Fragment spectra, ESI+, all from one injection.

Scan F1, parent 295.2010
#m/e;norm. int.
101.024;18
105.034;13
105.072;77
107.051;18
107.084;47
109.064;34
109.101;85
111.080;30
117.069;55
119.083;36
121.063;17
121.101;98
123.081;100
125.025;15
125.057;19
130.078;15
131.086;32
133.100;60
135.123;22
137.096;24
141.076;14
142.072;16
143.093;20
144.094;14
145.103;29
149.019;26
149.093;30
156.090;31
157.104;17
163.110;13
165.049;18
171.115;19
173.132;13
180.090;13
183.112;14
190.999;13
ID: Fragments with one fitting formula: 173.132 C13H17+, 131.086 C10H11+, 121.101 C9H13+, 109.101 C8H13+, 101.024 C4H5O3+. Formula candidates: C16H27N2O3+ (55% of fragment height). Observed at 2059 s.

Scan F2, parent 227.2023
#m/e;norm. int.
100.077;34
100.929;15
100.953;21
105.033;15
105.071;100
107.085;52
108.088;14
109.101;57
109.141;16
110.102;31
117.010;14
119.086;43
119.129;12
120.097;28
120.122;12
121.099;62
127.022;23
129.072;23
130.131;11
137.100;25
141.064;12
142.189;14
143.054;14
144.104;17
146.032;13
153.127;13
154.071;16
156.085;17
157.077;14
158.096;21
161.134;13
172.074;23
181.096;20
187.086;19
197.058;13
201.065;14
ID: Ion formula probably C14H27O2+. Much of the strong signal is not assigned to this ion. Observed at 2070 s.

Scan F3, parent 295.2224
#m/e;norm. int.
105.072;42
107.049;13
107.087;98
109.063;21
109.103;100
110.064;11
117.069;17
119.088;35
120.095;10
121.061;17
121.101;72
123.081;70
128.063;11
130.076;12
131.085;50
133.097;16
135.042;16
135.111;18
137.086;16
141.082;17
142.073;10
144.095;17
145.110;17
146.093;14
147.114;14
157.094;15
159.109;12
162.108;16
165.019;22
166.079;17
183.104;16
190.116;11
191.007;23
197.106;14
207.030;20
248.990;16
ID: No confident match or formula. Observed at 2072 s.

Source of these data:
Listed for the study as a whole: rat, mouse
Instrument: 6530 QTOF/MS
Preparation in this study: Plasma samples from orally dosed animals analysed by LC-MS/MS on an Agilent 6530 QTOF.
Time: 2 h
Material: plasma
Title: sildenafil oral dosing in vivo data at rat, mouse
Tags: sildenafil, in vivo, oral dosing, rat, mouse
MassIVE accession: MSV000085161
